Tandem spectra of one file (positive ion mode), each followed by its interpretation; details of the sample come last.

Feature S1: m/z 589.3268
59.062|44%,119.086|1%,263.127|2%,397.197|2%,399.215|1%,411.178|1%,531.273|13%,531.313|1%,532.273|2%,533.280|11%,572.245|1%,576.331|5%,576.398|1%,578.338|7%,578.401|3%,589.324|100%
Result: Tentative composition C35H45N2O6+. Another ion of the same compound would help confirm this. Retention time: 2.8 min.

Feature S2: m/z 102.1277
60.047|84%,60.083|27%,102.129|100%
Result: Tentative composition C6H16N+. Retention time: 3.0 min.

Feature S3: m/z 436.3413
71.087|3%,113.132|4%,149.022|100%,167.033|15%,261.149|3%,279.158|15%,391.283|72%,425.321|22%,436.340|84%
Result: Likely formula C26H42O4 ([M+NH4]+, ion C26H46NO4+). Retention time: 3.5 min.

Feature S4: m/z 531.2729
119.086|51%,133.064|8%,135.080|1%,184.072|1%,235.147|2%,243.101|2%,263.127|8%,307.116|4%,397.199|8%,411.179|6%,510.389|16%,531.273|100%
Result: Tentative composition C33H39O6+. Another ion of the same compound would help confirm this. Estimated probability 0.87. Retention time: 2.8 min.
Peak formulas, by exact mass: 531.273 = C33H39O6+ precursor; 411.179 = C24H27O6+; 397.199 = C24H29O5+; 307.116 = C16H19O6+; 263.127 = C15H19O4+; 235.147 = C18H19+; 133.064 = C9H9O+; 119.086 = C9H11+

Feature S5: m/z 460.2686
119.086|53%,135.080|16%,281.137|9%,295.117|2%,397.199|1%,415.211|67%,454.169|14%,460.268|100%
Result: Tentative composition C26H38NO6+. Estimated probability 0.59. Retention time: 0.6 min.
Peak formulas, by exact mass: 460.268 = C26H38NO6+ precursor; 415.211 = C24H31O6+ (loss of C2H7N); 281.137 = C15H21O5+; 135.080 = C9H11O+; 119.086 = C9H11+

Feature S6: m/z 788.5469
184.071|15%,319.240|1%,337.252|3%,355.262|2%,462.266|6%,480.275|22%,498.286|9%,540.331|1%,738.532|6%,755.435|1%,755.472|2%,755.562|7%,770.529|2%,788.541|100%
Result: Tentative composition C42H79NO10P+. This scan alone may not settle the call. Retention time: 3.6 min.

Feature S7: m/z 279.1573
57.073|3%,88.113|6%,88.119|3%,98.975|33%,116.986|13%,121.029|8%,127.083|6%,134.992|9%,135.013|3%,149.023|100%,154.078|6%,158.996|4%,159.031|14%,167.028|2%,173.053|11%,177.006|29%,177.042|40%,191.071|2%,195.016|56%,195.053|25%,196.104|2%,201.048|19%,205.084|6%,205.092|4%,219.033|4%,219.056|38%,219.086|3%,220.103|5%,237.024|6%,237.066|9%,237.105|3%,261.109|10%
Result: Likely formula C16H22O4 ([M+H]+, ion C16H23O4+). Much of the strong signal is not assigned to this ion. Retention time: 3.8 min.

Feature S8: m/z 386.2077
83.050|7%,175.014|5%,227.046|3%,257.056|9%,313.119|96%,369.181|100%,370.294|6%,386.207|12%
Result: Tentative composition C19H33NO5P+. Estimated probability 0.57. Retention time: 0.8 min.
Peak formulas, by exact mass: 386.207 = C19H33NO5P+ precursor; 369.181 = C19H30O5P+ (loss of NH3); 313.119 = C15H22O5P+ (loss of C4H11N); 257.056 = C11H14O5P+; 175.014 = C6H8O4P+; 83.050 = C5H7O+

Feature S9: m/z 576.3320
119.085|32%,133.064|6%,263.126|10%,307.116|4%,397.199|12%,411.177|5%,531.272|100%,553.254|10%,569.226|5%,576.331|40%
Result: Fragments with one fitting formula: 119.085 C9H11+. Tentative formulas, best first: C35H46NO6+, score 0.37; C28H51NO9P+, score 0.12. Retention time: 2.8 min.

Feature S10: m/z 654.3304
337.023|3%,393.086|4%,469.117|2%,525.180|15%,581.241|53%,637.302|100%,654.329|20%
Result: Tentatively CC(C)(C)c1ccc(OP2(=O)OCC3(CO2)COP(=O)(Oc2ccc(C(C)(C)C)cc2C(C)(C)C)OC3)c(C(C)(C)C)c1 (C33H50O8P2, [M+NH4]+). Estimated probability 0.63. Retention time: 2.8 min.
Peak formulas, by exact mass: 654.329 = C33H54NO8P2+ precursor; 637.302 = C33H51O8P2+ (loss of NH3); 581.241 = C29H43O8P2+ (loss of C4H11N); 525.180 = C25H35O8P2+; 393.086 = C15H23O8P2+
Candidates for C33H50O8P2 [M+NH4]+, with the chance of each: CC(C)(C)c1ccc(OP2(=O)OCC3(CO2)COP(=O)(Oc2ccc(C(C)(C)C)cc2C(C)(C)C)OC3)c(C(C)(C)C)c1 (63%); not listed (37%)

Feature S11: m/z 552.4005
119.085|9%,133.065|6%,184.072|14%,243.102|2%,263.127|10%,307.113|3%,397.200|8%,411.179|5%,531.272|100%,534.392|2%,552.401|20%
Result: Tentative composition C28H59NO7P+. This scan alone may not settle the call. Much of the strong signal is not assigned to this ion. Retention time: 3.0 min.

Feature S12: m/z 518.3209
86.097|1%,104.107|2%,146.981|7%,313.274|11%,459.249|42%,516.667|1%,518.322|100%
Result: A weak lead: LPC 16:0, C24H50NO7P, [M+Na]+. Estimated probability 0.63. Retention time: 1.5 min.
Peak formulas, by exact mass: 518.322 = C24H50NNaO7P+ precursor; 459.249 = C21H41NaO7P+ (loss of C3H9N); 313.274 = C19H37O3+; 146.981 = C2H5NaO4P+; 104.107 = C5H14NO+

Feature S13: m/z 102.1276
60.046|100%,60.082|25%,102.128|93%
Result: Tentative composition C6H16N+. Retention time: 3.7 min.

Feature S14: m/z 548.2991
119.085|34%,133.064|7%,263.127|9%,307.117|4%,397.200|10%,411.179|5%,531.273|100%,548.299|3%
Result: Likely formula C33H38O6 ([M+NH4]+, ion C33H42NO6+). Estimated probability 0.90. Retention time: 3.0 min.
Peak formulas, by exact mass: 548.299 = C33H42NO6+ precursor; 531.273 = C33H39O6+ (loss of NH3); 411.179 = C24H27O6+; 397.200 = C24H29O5+; 263.127 = C15H19O4+; 133.064 = C9H9O+; 119.085 = C9H11+

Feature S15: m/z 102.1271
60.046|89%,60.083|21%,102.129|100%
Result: Tentative composition C6H16N+. Retention time: 3.5 min.

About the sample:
Source: Mus musculus
Run details: time: 10 months; treatment: maternal Western diet plus BPA; material: plasma
Study: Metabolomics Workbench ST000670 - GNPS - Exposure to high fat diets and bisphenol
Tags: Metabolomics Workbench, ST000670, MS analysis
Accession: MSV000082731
